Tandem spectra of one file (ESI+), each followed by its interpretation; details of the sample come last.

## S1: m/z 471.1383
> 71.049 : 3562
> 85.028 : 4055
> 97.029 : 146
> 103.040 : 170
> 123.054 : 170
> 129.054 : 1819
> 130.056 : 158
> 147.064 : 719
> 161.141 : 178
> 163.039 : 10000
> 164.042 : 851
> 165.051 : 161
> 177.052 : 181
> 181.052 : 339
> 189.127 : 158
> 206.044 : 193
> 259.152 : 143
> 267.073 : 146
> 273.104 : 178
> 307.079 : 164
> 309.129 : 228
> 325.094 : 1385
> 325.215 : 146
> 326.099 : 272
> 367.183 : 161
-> Reads as metal adduct ion. RT = 5.9 min

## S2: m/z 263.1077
> 69.033 : 1306 = C4H5O+
> 79.054 : 2068 = C6H7+
> 91.055 : 2377 = C7H7+
> 93.070 : 2554 = C7H9+
> 95.086 : 1984 = C7H11+
> 97.028 : 4907 = C5H5O2+
> 105.070 : 7500 = C8H9+
> 107.085 : 4109 = C8H11+
> 111.044 : 3748 = C6H7O2+
> 119.085 : 7725 = C9H11+
> 120.092 : 1431
> 121.066 : 1473 = C8H9O+
> 123.080 : 2683 = C8H11O+
> 129.069 : 1183 = C10H9+
> 131.085 : 1283 = C10H11+
> 133.065 : 3083 = C9H9O+
> 135.080 : 2390 = C9H11O+
> 143.085 : 2539
> 147.080 : 10000
> 148.087 : 1864
> 151.076 : 1296 = C9H11O2+
> 156.093 : 1700
> 157.101 : 1736
> 171.116 : 3457
> 184.087 : 1152
> 185.096 : 1488
> 199.111 : 4492
> 227.107 : 1104
-> Ion formula probably C10H19N2O4S+. This spectrum alone may not be enough to confirm it. RT = 9.2 min

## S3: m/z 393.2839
> 149.023 : 1548 = C8H5O3+
> 292.190 : 522 = C17H26NO3+
> 293.190 : 566
> 302.194 : 469
> 376.261 : 10000 = C21H34N3O3+ (loss of NH3)
> 377.205 : 442
> 377.264 : 3953
> 378.321 : 592
-> Ion formula probably C21H37N4O3+. RT = 23.5 min.
Ranked candidates for C21H33N3O3 [M+NH4]+: CC(C)(C)C(=O)Nc1cc(NC(=O)C(C)(C)C)cc(NC(=O)C(C)(C)C)c1, p=0.25; other, p=0.75

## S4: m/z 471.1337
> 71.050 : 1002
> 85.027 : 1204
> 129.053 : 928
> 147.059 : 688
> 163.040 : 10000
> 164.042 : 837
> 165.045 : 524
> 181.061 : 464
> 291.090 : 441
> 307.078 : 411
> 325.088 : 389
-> Reads as metal adduct ion. RT = 6.3 min

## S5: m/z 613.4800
> 81.071 : 511 = C6H9+
> 107.100 : 464
> 121.096 : 606
> 123.117 : 795 = C9H15+
> 135.116 : 511 = C10H15+
> 149.133 : 748 = C11H17+
> 161.152 : 483 = C9H21O2+
> 177.153 : 474
> 199.150 : 474 = C15H19+
> 237.183 : 578 = C15H25O2+
> 259.198 : 654
> 333.243 : 757 = C21H33O3+
> 335.255 : 2130 = C21H35O3+
> 336.264 : 701
> 337.279 : 956
> 368.276 : 464
> 373.363 : 483 = C23H49O3+
> 462.786 : 464
> 595.465 : 673 = C39H63O4+ (loss of H2O)
> 595.517 : 757
> 595.576 : 663
> 596.477 : 881
> 613.481 : 10000 = C39H65O5+ precursor
-> C39H65O5+; most likely C39H64O5 as [M+H]+. No structure assigned. RT = 23.5 min

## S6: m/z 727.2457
> 137.059 : 425 = C8H9O2+
> 138.063 : 139
> 138.087 : 124
> 145.029 : 129
> 151.074 : 122
> 167.067 : 196
> 177.054 : 10000 = C10H9O3+
> 178.057 : 1064
> 178.100 : 308
> 189.104 : 142
> 195.070 : 122
> 201.091 : 147
> 205.084 : 149
> 207.067 : 500 = C11H11O4+
> 232.095 : 137
> 321.094 : 447
> 339.106 : 1201 = C16H19O8+
> 340.111 : 430
> 353.139 : 542 = C21H21O5+
> 355.155 : 592 = C21H23O5+
> 356.183 : 129
> 369.126 : 127
> 371.150 : 417 = C21H23O6+
> 372.164 : 172
> 411.111 : 142
> 497.175 : 127
> 547.571 : 122
-> Ion formula probably C33H43O18+. RT = 8.9 min

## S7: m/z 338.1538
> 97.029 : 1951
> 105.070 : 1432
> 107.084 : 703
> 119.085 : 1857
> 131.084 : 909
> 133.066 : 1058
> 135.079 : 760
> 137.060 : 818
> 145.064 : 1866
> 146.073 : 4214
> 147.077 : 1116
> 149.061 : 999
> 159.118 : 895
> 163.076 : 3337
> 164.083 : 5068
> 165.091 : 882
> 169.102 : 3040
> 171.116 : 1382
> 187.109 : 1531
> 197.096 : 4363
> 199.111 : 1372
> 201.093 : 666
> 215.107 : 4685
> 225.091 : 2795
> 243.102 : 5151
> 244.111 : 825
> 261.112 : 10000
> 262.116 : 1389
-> Reads as calcium adduct ion (CaC18H27O2Na+). RT = 8.5 min

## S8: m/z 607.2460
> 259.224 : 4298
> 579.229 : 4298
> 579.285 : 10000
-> Ion formula probably C32H40NaO10+. This scan alone may not settle the call. RT = 19.1 min

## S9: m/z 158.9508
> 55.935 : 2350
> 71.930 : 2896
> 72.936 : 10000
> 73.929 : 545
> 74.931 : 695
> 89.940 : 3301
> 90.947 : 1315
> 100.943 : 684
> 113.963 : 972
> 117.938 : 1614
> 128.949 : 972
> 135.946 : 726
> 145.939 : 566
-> Reads as inorganic or metal-containing ion. RT = 27.9 min

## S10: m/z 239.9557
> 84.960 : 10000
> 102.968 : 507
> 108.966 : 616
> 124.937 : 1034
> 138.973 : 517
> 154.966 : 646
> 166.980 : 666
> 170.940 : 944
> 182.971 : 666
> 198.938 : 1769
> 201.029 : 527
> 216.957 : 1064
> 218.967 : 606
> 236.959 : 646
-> Reads as inorganic or metal-containing ion. RT = 0.7 min

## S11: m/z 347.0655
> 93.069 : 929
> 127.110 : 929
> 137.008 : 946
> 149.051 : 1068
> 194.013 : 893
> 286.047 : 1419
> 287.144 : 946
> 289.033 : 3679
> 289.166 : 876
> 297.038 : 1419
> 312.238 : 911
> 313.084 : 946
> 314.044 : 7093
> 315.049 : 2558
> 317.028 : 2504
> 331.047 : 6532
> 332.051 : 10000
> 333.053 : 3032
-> Reads as metal adduct ion. RT = 8.8 min

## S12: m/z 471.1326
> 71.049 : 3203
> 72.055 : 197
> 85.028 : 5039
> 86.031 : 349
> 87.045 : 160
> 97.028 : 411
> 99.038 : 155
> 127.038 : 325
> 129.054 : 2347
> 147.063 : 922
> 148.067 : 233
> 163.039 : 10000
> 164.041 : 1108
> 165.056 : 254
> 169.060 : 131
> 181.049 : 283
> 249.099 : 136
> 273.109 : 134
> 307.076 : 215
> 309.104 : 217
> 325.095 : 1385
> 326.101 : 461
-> Reads as metal adduct ion. RT = 5.9 min

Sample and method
Instrument: micrOTOF-Q II
This injection: run type: pooled QC
Title: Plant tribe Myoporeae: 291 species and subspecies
